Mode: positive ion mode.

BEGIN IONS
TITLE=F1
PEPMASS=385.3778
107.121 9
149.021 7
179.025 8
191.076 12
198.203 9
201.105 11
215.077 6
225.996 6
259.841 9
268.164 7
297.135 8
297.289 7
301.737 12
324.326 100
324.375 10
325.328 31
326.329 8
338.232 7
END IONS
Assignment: [M+H]+ of C23H48N2O2; a weak lead is N,N-dimethyl-3-(octadecanoylamino)propan-1-amine oxide, CCCCCCCCCCCCCCCCCC(=O)NCCC[N+](C)(C)[O-] or something close to it. A better scan would help confirm this. (p = 0.53). tR 461 s.
Fragment ions: 324.326: C21H42NO+ (loss of C2H7NO); 297.289: C18H37N2O+ (loss of C5H12O)
Chance of each structure for C23H48N2O2 [M+H]+: N,N-dimethyl-3-(octadecanoylamino)propan-1-amine oxide, CCCCCCCCCCCCCCCCCC(=O)NCCC[N+](C)(C)[O-], p=0.53; CC(C)CCCCCCCCCCCCCCC(=O)NCCC[N+](C)(C)[O-], p=0.05; something else, p=0.42

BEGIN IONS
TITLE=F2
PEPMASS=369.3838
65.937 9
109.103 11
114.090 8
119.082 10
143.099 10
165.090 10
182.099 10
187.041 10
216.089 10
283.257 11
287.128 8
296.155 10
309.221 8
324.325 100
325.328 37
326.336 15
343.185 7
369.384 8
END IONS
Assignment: C23H49N2O+; most likely C23H48N2O as [M+H]+. No structure assigned. tR 473 s.

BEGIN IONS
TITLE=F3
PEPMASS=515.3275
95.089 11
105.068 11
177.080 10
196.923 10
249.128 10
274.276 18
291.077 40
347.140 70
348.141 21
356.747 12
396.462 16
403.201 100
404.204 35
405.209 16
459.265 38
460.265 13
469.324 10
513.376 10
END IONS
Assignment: Tentative composition C31H48O4P+. (p = 0.70). tR 577 s.
Fragment ions: 459.265: C27H40O4P+ (loss of C4H8); 403.201: C23H32O4P+; 347.140: C19H24O4P+; 291.077: C15H16O4P+; 249.128: C18H17O+; 105.068: C8H9+

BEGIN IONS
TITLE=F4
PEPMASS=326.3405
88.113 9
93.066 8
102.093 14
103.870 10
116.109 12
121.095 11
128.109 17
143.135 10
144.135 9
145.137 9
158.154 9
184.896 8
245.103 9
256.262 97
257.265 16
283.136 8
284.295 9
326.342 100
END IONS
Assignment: [M+H]+ of C21H43NO; a weak lead is amylamine-C16:0, CCCCCCCCCCCCCCCC(=O)NCCCCC or something close to it. (p = 0.64). tR 576 s.
Fragment ions: 326.342: C21H44NO+ precursor; 284.295: C18H38NO+ (loss of C3H6); 256.262: C16H34NO+ (loss of C5H10); 158.154: C9H20NO+; 88.113: C5H14N+
Chance of each structure for C21H43NO [M+H]+: amylamine-C16:0, CCCCCCCCCCCCCCCC(=O)NCCCCC, p=0.19; N-(3-methylbutyl)hexadecanamide, CCCCCCCCCCCCCCCC(=O)NCCC(C)C, p=0.07; something else, p=0.74

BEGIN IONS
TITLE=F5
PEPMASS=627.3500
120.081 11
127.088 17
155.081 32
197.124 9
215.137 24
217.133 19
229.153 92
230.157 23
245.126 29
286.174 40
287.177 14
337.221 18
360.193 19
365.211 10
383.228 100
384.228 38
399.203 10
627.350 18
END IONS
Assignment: [M+H]+ of C32H46N6O7; a weak lead is Isoleucine, L-prolyl-phenylalanyl-prolylglycyl-prolyl-, CCC(C)C(NC(=O)C1CCCN1C(=O)CNC(=O)C1CCCN1C(=O)C(Cc1ccccc1)NC(=O)C1CCCN1)C(=O)O or something close to it. Likely class: Polypeptides. (p = 0.51). tR 227 s.
Fragment ions: 627.350: C32H47N6O7+ precursor; 399.203: C21H27N4O4+; 383.228: C18H31N4O5+; 286.174: C13H24N3O4+; 229.153: C11H21N2O3+; 217.133: C13H17N2O+; 197.124: C5H17N4O4+; 155.081: C7H11N2O2+; 120.081: C8H10N+
Chance of each structure for C32H46N6O7 [M+H]+: Isoleucine, L-prolyl-phenylalanyl-prolylglycyl-prolyl-, CCC(C)C(NC(=O)C1CCCN1C(=O)CNC(=O)C1CCCN1C(=O)C(Cc1ccccc1)NC(=O)C1CCCN1)C(=O)O, p=0.43; CC(C)CC(NC(=O)C1CCCN1C(=O)CNC(=O)C1CCCN1C(=O)C(Cc1ccccc1)NC(=O)C1CCCN1)C(=O)O (in silico), p=0.03; something else, p=0.54

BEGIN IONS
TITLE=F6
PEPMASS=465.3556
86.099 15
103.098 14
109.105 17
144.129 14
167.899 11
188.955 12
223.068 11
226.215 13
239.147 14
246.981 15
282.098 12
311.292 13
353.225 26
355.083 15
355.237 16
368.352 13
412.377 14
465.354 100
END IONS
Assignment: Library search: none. No formula scored well. Small ions: 103.098 C3H11N4+. tR 509 s.

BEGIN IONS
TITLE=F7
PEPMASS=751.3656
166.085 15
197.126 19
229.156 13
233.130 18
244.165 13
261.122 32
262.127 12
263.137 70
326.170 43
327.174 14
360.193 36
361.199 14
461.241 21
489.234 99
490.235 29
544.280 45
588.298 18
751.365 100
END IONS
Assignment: [M+H]+ of C38H50N6O10; a weak lead is CC(C)C(NC(=O)C1CCCN1C(=O)C(N)Cc1ccc(O)cc1)C(=O)NC(CCC(=O)O)C(=O)N1CCCC1C(=O)NC(Cc1ccccc1)C(=O)O or something close to it. (p = 0.52). tR 231 s.
Fragment ions: 751.365: C38H51N6O10+ precursor; 326.170: C15H24N3O5+; 263.137: C14H19N2O3+; 261.122: C14H17N2O3+; 244.165: C11H22N3O3+; 233.130: C13H17N2O2+; 166.085: C9H12NO2+
Chance of each structure for C38H50N6O10 [M+H]+: CC(C)C(NC(=O)C1CCCN1C(=O)C(N)Cc1ccc(O)cc1)C(=O)NC(CCC(=O)O)C(=O)N1CCCC1C(=O)NC(Cc1ccccc1)C(=O)O, p=0.52; CC(C)C(NC(=O)C(N)Cc1ccc(O)cc1)C(=O)N1CCCC1C(=O)NC(CCC(=O)O)C(=O)N1CCCC1C(=O)NC(Cc1ccccc1)C(=O)O, p=0.11; something else, p=0.37

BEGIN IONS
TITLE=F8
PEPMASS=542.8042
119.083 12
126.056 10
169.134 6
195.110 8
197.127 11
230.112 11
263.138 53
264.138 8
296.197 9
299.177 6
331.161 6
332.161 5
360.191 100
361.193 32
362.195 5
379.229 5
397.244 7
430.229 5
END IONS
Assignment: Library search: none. No formula scored well. Small ions: 169.134 C9H17N2O+, 126.056 C6H8NO2+. tR 248 s.

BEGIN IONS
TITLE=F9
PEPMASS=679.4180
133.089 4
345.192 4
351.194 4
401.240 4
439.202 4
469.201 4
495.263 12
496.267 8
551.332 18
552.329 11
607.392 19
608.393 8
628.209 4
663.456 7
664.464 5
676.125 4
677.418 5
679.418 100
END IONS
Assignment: Tentative composition C39H60NaO8+. Another ion of the same compound would help confirm this. tR 515 s.

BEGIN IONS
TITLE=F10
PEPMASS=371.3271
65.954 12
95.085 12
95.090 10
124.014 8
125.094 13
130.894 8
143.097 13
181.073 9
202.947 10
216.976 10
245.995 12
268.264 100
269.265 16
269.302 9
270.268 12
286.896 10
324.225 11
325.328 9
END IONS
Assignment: Tentative composition C21H43N2O3+. tR 365 s.

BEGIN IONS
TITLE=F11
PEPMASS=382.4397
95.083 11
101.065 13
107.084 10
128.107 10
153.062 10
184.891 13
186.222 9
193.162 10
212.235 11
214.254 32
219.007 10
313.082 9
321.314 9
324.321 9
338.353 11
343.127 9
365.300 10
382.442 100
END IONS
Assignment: Tentative composition C26H56N+. tR 560 s.

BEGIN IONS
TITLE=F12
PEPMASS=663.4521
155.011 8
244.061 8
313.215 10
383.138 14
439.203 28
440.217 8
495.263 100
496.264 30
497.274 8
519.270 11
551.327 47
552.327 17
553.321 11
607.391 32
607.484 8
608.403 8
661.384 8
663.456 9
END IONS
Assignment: [M+H]+ of C42H63O4P; a weak lead is Tris(2,4-di-tert-butylphenyl)phosphate, CC(C)(C)c1ccc(OP(=O)(Oc2ccc(C(C)(C)C)cc2C(C)(C)C)Oc2ccc(C(C)(C)C)cc2C(C)(C)C)c(C(C)(C)C)c1 or something close to it. Likely class: Organic phosphoric acids and derivatives. (p = 0.64). tR 516 s.
Fragment ions: 663.456: C42H64O4P+ precursor; 607.391: C38H56O4P+ (loss of C4H8); 551.327: C34H48O4P+; 495.263: C30H40O4P+; 439.203: C26H32O4P+; 383.138: C22H24O4P+
Chance of each structure for C42H63O4P [M+H]+: Tris(2,4-di-tert-butylphenyl)phosphate, CC(C)(C)c1ccc(OP(=O)(Oc2ccc(C(C)(C)C)cc2C(C)(C)C)Oc2ccc(C(C)(C)C)cc2C(C)(C)C)c(C(C)(C)C)c1, p=0.43; tris(2,3-ditert-butylphenyl) phosphate, CC(C)(C)c1cccc(OP(=O)(Oc2cccc(C(C)(C)C)c2C(C)(C)C)Oc2cccc(C(C)(C)C)c2C(C)(C)C)c1C(C)(C)C, p=0.05; tris(2,6-ditert-butylphenyl) phosphate, CC(C)(C)c1cccc(C(C)(C)C)c1OP(=O)(Oc1c(C(C)(C)C)cccc1C(C)(C)C)Oc1c(C(C)(C)C)cccc1C(C)(C)C, p=0.05; tris(2,5-ditert-butylphenyl) phosphate, CC(C)(C)c1ccc(C(C)(C)C)c(OP(=O)(Oc2cc(C(C)(C)C)ccc2C(C)(C)C)Oc2cc(C(C)(C)C)ccc2C(C)(C)C)c1, p=0.04; something else, p=0.43

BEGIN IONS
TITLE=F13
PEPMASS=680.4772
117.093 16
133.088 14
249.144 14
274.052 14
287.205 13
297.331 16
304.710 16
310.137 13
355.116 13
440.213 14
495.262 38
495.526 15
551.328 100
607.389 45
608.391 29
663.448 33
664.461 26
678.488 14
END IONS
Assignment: [M+NH4]+ of C42H63O4P, probably Tris(2,4-di-tert-butylphenyl)phosphate, CC(C)(C)c1ccc(OP(=O)(Oc2ccc(C(C)(C)C)cc2C(C)(C)C)Oc2ccc(C(C)(C)C)cc2C(C)(C)C)c(C(C)(C)C)c1. (p = 0.71). tR 519 s.
Fragment ions: 663.448: C42H64O4P+ (loss of NH3); 607.389: C38H56O4P+ (loss of C4H11N); 551.328: C34H48O4P+; 495.262: C30H40O4P+
Chance of each structure for C42H63O4P [M+NH4]+: Tris(2,4-di-tert-butylphenyl)phosphate, CC(C)(C)c1ccc(OP(=O)(Oc2ccc(C(C)(C)C)cc2C(C)(C)C)Oc2ccc(C(C)(C)C)cc2C(C)(C)C)c(C(C)(C)C)c1, p=0.71; something else, p=0.29

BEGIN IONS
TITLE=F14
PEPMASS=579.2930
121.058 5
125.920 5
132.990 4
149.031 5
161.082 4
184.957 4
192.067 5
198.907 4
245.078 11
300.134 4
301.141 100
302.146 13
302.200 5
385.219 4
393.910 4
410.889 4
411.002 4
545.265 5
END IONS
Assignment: Tentative composition C32H44NaO8+. (p = 0.60). tR 441 s.
Fragment ions: 161.082: C7H13O4+

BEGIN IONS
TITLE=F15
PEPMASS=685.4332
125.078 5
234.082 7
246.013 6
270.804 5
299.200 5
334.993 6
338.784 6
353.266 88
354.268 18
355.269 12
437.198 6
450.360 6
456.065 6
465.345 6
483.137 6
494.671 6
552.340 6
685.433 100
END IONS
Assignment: Composition C42H63NaO4P+; not identified further. Another ion of the same compound would help confirm this. tR 503 s.

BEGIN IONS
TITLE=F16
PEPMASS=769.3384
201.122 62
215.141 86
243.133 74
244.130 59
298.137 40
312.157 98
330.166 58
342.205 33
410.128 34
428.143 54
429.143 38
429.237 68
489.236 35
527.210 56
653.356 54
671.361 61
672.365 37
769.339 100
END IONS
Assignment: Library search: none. No formula scored well. Mass differences fit H3PO4 to 671.361. tR 212 s.

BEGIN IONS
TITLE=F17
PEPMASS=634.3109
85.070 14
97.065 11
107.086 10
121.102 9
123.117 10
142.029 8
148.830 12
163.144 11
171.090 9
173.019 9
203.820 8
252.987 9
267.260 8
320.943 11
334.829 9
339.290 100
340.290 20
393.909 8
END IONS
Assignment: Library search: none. No formula scored well. Small ions: 123.117 C9H15+, 121.102 C9H13+, 107.086 C8H11+. tR 384 s.

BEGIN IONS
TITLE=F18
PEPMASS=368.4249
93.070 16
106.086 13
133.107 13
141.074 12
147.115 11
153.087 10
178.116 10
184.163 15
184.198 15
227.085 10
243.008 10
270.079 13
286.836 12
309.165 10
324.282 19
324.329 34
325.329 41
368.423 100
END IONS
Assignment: Tentative composition C25H54N+. Much of the strong signal is not assigned to this ion. tR 541 s.

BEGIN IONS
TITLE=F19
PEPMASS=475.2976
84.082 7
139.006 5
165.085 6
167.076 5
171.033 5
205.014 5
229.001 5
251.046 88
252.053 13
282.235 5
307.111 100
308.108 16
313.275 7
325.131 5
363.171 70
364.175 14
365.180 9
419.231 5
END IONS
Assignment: [M+H]+ of C28H43O4P; best candidate, uncertain: bis(2,4-ditert-butylphenyl) hydrogen phosphate, CC(C)(C)c1ccc(OP(=O)(O)Oc2ccc(C(C)(C)C)cc2C(C)(C)C)c(C(C)(C)C)c1. Likely class: Organic phosphoric acids and derivatives. (p = 0.67). tR 509 s.
Fragment ions: 419.231: C24H36O4P+ (loss of C4H8); 363.171: C20H28O4P+; 307.111: C16H20O4P+
Chance of each structure for C28H43O4P [M+H]+: bis(2,4-ditert-butylphenyl) hydrogen phosphate, CC(C)(C)c1ccc(OP(=O)(O)Oc2ccc(C(C)(C)C)cc2C(C)(C)C)c(C(C)(C)C)c1, p=0.67; something else, p=0.33

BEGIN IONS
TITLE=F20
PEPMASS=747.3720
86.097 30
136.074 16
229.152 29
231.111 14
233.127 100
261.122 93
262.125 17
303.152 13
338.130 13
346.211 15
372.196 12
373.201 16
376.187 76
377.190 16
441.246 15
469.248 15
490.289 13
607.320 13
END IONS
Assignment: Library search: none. No formula scored well. Small ions: 86.097 C5H12N+. Often a marker: 86.097 (leucine or isoleucine immonium); isomers are possible. tR 269 s.

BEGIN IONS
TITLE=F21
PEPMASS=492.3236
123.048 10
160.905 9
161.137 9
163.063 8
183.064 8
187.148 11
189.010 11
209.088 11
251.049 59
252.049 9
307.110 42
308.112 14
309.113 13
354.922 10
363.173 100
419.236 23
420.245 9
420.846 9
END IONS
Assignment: Tentative composition C28H47NO4P+. Another ion of the same compound would help confirm this. (p = 0.76). tR 510 s.
Fragment ions: 419.236: C24H36O4P+ (loss of C4H11N); 363.173: C20H28O4P+; 307.110: C16H20O4P+; 187.148: C14H19+

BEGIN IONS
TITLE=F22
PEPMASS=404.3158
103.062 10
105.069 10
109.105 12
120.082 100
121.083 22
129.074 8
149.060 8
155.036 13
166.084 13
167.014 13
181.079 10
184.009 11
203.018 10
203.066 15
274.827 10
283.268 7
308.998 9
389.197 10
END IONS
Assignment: Composition C25H42NO3+; not identified further. tR 531 s.

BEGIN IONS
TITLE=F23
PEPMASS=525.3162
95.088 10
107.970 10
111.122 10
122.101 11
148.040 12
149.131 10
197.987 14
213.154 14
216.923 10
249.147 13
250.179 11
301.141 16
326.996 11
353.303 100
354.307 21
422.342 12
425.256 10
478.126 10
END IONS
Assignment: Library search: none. No formula scored well. tR 444 s.

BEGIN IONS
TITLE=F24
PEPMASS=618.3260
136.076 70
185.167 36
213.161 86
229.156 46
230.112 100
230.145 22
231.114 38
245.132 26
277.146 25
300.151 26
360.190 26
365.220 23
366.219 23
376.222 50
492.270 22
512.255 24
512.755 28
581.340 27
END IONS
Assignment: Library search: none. No formula scored well. Small ions: 136.076 C8H10NO+. Often a marker: 136.076 (tyrosine immonium); isomers are possible. tR 254 s.

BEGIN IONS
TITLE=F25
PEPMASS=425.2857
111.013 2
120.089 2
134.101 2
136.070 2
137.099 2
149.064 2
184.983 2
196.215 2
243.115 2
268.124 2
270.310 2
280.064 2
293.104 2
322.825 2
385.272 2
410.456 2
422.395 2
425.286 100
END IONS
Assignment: Tentative composition C22H42NaO6+. Another ion of the same compound would help confirm this. tR 517 s.

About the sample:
Source given for the study: Homo sapiens
Acquired on: maXis
Preparation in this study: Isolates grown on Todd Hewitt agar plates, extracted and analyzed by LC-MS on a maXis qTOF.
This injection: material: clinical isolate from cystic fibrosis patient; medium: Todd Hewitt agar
Title: CF Strains Todd Hewitt Agar
